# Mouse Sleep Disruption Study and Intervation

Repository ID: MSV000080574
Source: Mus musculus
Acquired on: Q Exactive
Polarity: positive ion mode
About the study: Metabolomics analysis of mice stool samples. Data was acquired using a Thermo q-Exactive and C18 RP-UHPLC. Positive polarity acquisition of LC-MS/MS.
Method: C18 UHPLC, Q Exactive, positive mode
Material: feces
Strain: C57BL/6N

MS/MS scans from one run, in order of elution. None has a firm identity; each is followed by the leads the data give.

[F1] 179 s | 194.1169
55.0547 2 C4H7+
58.0656 16 C3H8N+
59.0495 3 C3H7O+
67.0545 6 C5H7+
69.0701 1
79.0545 4 C6H7+
81.0700 13 C6H9+
83.0855 2 C6H11+
89.0597 5
91.0540 3 C7H7+
93.0698 8 C7H9+
95.0855 6 C7H11+ (C4H5NO2 lost)
97.0649 2 C6H9O+ (C5H7NO lost)
105.0696 4 C8H9+ (C3H7NO2 lost)
107.0490 4 C7H7O+ (C4H9NO lost)
107.0853 4 C8H11+ (C3H5NO2 lost)
117.0332 1
121.1010 3 C9H13+ (C2H3NO2 lost)
131.0857 1
133.0644 2 C9H9O+ (C2H7NO lost)
133.1008 6 C10H13+ (CH3NO2 lost)
135.0439 49 C8H7O2+ (C3H9N lost)
135.1166 7 C10H15+ (CHNO2 lost)
136.0475 3
138.0659 1
145.0283 13
148.0757 1
149.0595 4 C9H9O2+ (C2H7N lost)
149.1324 3
159.1168 3
161.0596 4
163.0387 2
170.9728 2
177.0546 22
177.1271 3
194.1173 100 C11H16NO2+ (precursor)
What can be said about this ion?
Tentative composition C11H16NO2+. (p = 0.79).
Candidates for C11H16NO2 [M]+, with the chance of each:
- (4-carboxyphenyl)methyl-trimethylazanium, C[N+](C)(C)Cc1ccc(C(=O)O)cc1: 0.16
- something else: 0.84

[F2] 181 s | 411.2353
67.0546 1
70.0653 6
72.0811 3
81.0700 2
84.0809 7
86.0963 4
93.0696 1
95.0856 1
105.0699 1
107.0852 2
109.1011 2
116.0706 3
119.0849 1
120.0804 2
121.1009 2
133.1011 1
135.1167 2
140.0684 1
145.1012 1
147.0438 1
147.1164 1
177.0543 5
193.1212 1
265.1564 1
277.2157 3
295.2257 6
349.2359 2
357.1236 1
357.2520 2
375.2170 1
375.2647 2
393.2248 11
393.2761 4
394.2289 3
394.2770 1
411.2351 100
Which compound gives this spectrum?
Losses from the precursor: H2O to 393.2248. Small ions: 147.1164 C11H15+, 145.1012 C11H13+, 135.1167 C10H15+, 133.1011 C10H13+, 121.1009 C9H13+, 120.0804 C8H10N+, 119.0849 C9H11+, 116.0706 C5H10NO2+, 109.1011 C8H13+, 107.0852 C8H11+, 105.0699 C8H9+, 95.0856 C7H11+, 93.0696 C7H9+, 86.0963 C5H12N+, 84.0809 C5H10N+, 81.0700 C6H9+, 72.0811 C4H10N+, 70.0653 C4H8N+, 67.0546 C5H7+. Commonly read as 120.0804 (phenylalanine immonium), 86.0963 (leucine or isoleucine immonium), 84.0809 (lysine or pipecolate immonium), though other structures fit.

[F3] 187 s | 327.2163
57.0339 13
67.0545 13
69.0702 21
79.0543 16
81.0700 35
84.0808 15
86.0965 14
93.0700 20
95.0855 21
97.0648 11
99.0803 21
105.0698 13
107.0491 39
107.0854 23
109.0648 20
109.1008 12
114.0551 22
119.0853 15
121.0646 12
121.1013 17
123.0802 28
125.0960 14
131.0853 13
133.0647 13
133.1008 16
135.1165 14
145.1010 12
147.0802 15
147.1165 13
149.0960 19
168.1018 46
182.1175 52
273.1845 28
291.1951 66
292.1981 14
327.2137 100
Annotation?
Losses from the precursor: 2 H2O to 291.1951, 3 H2O to 273.1845. Small ions: 147.1165 C11H15+, 135.1165 C10H15+, 133.1008 C10H13+, 121.1013 C9H13+, 119.0853 C9H11+, 114.0551 C5H8NO2+, 109.1008 C8H13+, 107.0854 C8H11+, 105.0698 C8H9+, 95.0855 C7H11+, 93.0700 C7H9+, 86.0965 C5H12N+, 84.0808 C5H10N+, 81.0700 C6H9+, 79.0543 C6H7+, 69.0702 C5H9+, 67.0545 C5H7+, 57.0339 C3H5O+. Commonly read as 86.0965 (leucine or isoleucine immonium), 84.0808 (lysine or pipecolate immonium), though other structures fit.

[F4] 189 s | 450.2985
55.0547 1
67.0545 2
69.0702 1
70.0652 5 C4H8N+
71.0495 1
81.0701 6 C6H9+
83.0603 4 C4H7N2+
84.0809 14 C5H10N+
86.0966 6 C5H12N+
93.0698 3
95.0604 7 C5H7N2+
95.0855 3
99.0805 3
105.0698 1
107.0491 1
107.0855 3
109.1013 5 C8H13+
110.0712 100 C5H8N3+
111.0743 4
112.0871 4 C5H10N3+
116.0706 5 C5H10NO2+
119.0856 3
120.0804 1
121.1010 2
130.0861 1
133.1010 1
140.0682 20
145.1009 2
147.1160 1
156.0768 64 C6H10N3O2+
157.0803 4
159.1167 1
161.1320 1
226.0318 2
433.3311 1
450.2960 88 C24H40N3O5+ (precursor)
Identity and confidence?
Tentative composition C24H40N3O5+. This scan alone may not settle the call. (p = 0.77)

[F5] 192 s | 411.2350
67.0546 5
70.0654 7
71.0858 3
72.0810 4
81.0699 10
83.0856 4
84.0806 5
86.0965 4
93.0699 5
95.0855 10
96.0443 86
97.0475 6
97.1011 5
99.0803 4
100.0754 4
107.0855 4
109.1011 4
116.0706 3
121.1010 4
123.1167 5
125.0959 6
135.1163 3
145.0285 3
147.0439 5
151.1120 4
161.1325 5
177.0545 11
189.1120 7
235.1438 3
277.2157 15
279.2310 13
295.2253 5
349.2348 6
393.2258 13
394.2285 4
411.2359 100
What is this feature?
Tentative composition C20H36NaO7+.

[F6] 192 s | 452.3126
67.0546 1
70.0653 5 C4H8N+
72.0810 2
81.0699 5 C6H9+
82.0651 1
83.0604 3
84.0808 19 C5H10N+
86.0965 5 C5H12N+
93.0698 3
95.0602 5 C5H7N2+
95.0855 4 C7H11+
99.0803 1
107.0853 3
109.1010 3
110.0712 100 C5H8N3+
111.0745 6
112.0867 3
116.0706 4
119.0859 1
120.0809 2
121.1007 1
124.0755 4 C7H10NO+
130.0863 3
147.1166 2
148.0756 5 C9H10NO+
156.0767 82 C6H10N3O2+
157.0807 5
239.1182 1
271.1440 6
288.1950 1
299.1392 1
327.1329 11
328.1378 2
389.2813 2
435.2855 7 C24H39N2O5+ (NH3 lost)
452.3118 90 C24H42N3O5+ (precursor)
Identity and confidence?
Ion C24H42N3O5+, likely [M+H]+ of C24H41N3O5; structure open. (p = 0.78).
Candidates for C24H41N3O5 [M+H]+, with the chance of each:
- O=C(O)CCCCCCCCCCCCCCCCC(=O)NC(Cc1cnc[nH]1)C(=O)O (in silico): 0.07
- O=C(CCCCCCCC1OC1CCCCCCCCO)NC(Cc1cnc[nH]1)C(=O)O (in silico): 0.05
- something else: 0.88

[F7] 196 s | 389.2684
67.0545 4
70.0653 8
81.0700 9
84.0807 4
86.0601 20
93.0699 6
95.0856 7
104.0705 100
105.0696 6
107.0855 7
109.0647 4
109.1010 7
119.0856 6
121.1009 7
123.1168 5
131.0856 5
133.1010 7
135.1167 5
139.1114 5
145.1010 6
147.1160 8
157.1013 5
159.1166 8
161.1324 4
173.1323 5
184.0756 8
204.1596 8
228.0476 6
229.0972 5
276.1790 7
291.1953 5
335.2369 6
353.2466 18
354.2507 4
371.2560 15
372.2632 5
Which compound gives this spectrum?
Ion formula C24H37O4+; adduct and structure open. Much of the strong signal is not assigned to this ion.

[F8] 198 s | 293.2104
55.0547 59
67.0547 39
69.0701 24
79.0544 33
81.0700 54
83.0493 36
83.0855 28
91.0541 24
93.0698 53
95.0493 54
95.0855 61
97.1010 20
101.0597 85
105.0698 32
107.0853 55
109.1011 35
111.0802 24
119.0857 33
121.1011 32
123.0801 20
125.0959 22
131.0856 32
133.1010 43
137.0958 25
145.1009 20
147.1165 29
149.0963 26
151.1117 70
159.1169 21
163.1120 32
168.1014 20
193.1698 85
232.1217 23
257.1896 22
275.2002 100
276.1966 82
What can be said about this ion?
Losses from the precursor: H2O to 275.2002, 2 H2O to 257.1896. Small ions: 163.1120 C11H15O+, 159.1169 C12H15+, 149.0963 C10H13O+, 147.1165 C11H15+, 145.1009 C11H13+, 133.1010 C10H13+, 131.0856 C10H11+, 121.1011 C9H13+, 119.0857 C9H11+, 109.1011 C8H13+, 107.0853 C8H11+, 105.0698 C8H9+, 97.1010 C7H13+, 95.0855 C7H11+, 95.0493 C6H7O+, 93.0698 C7H9+, 91.0541 C7H7+, 83.0855 C6H11+, 83.0493 C5H7O+, 81.0700 C6H9+, 79.0544 C6H7+, 69.0701 C5H9+, 67.0547 C5H7+, 55.0547 C4H7+. Commonly read as 91.0541 (benzyl or tropylium), though other structures fit.
